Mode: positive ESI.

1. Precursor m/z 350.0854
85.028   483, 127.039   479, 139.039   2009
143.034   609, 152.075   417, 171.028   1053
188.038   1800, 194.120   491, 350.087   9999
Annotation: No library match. No confident formula. Fragments with one fitting formula: 139.039 C7H7O3+, 127.039 C6H7O3+, 85.028 C4H5O2+. RT 33 s.

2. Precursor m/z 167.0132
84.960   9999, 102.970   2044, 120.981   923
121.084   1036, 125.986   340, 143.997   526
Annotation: Reads as inorganic or metal-containing ion. Estimated probability 0.80. RT 43 s.

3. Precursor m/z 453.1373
185.042   1609 [C6H10NaO5+], 202.892   275, 288.310   276
291.084   9999 [C13H16NaO6+], 298.003   326, 381.372   295
453.135   7509 [precursor]
Annotation: Ion formula probably C19H26NaO11+. Estimated probability 0.86. RT 101 s.
Chance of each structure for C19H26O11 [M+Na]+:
  0.10 10-O-Acetylgeniposide, COC(=O)C1=COC(OC2OC(CO)C(O)C(O)C2O)C2C(COC(C)=O)=CCC12
  0.90 not listed

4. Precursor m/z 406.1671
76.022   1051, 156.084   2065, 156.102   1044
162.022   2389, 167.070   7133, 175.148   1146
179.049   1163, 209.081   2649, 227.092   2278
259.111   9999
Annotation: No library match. Ranked ion formulas (unconfirmed): C21H28NO5S+, score 0.10. Fragments with one fitting formula: 156.102 C8H14NO2+. RT 112 s.

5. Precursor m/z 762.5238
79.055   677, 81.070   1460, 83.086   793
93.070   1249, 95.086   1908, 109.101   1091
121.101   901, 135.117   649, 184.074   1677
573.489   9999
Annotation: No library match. No confident formula. Fragments with one fitting formula: 135.117 C10H15+, 121.101 C9H13+, 109.101 C8H13+, 95.086 C7H11+, 93.070 C7H9+, 83.086 C6H11+, 81.070 C6H9+, 79.055 C6H7+. RT 336 s.

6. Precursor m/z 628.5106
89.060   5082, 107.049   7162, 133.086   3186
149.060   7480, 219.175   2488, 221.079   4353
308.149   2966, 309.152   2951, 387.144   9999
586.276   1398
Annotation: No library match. No confident formula. Fragments with one fitting formula: 133.086 C6H13O3+, 107.049 C7H7O+, 89.060 C4H9O2+. Possible markers: 133.086 (polyethylene glycol unit), 89.060 (polyethylene glycol unit). RT 341 s.

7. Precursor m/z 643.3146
344.040   352, 374.681   309, 409.200   299
465.230   520, 502.210   320, 511.269   1285 [C30H39O7+]
567.294   4587, 570.098   386, 583.289   1127
599.323   9999 [C35H43N4O5+ (CO2 lost)]
Annotation: Ion formula probably C36H43N4O7+. Estimated probability 0.54. RT 345 s.

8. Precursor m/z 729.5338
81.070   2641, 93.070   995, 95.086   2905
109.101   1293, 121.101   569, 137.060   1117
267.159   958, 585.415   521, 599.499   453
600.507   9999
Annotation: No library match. No confident formula. Fragments with one fitting formula: 121.101 C9H13+, 109.101 C8H13+, 95.086 C7H11+, 93.070 C7H9+, 81.070 C6H9+. RT 373 s.

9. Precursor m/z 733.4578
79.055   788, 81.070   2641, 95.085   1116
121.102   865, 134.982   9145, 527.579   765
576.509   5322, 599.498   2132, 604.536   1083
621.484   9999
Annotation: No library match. No confident formula. Fragments with one fitting formula: 121.102 C9H13+, 95.085 C7H11+, 81.070 C6H9+, 79.055 C6H7+. RT 441 s.

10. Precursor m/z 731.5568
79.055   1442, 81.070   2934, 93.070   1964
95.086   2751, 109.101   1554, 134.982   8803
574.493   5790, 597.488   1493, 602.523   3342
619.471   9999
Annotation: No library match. No confident formula. Fragments with one fitting formula: 109.101 C8H13+, 95.086 C7H11+, 93.070 C7H9+, 81.070 C6H9+, 79.055 C6H7+. RT 442 s.

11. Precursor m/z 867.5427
84.977   395, 395.197   433 [C23H27N2O4+], 459.219   552 [C30H27N4O+]
460.228   1632 [C32H30NO2+], 461.235   965 [C30H29N4O+], 533.254   9999 [C33H33N4O3+]
533.759   395, 592.269   3071 [C35H36N4O5+•], 593.275   8251 [C35H37N4O5+]
867.542   3598 [precursor]
Annotation: Ion formula probably C55H71N4O5+. Estimated probability 0.65. RT 446 s.

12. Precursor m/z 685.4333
81.070   2223 [C6H9+], 83.086   971 [C6H11+], 93.070   2026 [C7H9+]
95.086   3025 [C7H11+], 107.086   1855 [C8H11+], 121.102   1011 [C9H13+]
169.026   1688, 261.223   1128, 573.488   8857
685.438   9999 [precursor]
Annotation: Ion formula probably C42H63NaO4P+. This ion alone may not settle the call. Estimated probability 0.75. RT 458 s.

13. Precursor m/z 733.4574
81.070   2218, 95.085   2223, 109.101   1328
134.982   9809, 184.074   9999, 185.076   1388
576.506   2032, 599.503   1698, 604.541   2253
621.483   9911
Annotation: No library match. No confident formula. Fragments with one fitting formula: 109.101 C8H13+, 95.085 C7H11+, 81.070 C6H9+. RT 461 s.

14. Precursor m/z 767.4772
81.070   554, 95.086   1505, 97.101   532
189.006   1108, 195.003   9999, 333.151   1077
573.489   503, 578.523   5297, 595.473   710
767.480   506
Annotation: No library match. No confident formula. Fragments with one fitting formula: 97.101 C7H13+, 95.086 C7H11+, 81.070 C6H9+. RT 464 s.

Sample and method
Species: Cucumis melo
Mass spectrometer: Q Exactive
Material: stem 1
Treatment: Bacillus FZB42
Study: bacterized plants
Keywords: Bacterized plants
